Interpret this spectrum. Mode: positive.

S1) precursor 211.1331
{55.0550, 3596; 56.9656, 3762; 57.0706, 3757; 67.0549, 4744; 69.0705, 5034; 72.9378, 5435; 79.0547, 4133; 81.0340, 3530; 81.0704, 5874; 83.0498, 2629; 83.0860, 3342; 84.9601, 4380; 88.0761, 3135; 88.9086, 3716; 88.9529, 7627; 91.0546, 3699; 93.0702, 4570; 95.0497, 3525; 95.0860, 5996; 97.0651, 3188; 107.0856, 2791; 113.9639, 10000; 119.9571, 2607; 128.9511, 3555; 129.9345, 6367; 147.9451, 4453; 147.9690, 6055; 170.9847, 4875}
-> Assigned ions: 95.0860 C7H11+, 81.0704 C6H9+, 69.0705 C5H9+, 67.0549 C5H7+. C12H19O3+; most likely C12H18O3 as [M+H]+. No structure assigned. Much of the strong signal is not assigned to this ion. Eluted at 358 s.

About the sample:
Organism: Mus musculus
Acquired on: Q Exactive
Method: C8 column, positive mode, Q Exactive
Material: heart slices
Latitude and longitude as deposited: 35.19 N, 97.44 W
Extract: methanol-water (1:1)
Data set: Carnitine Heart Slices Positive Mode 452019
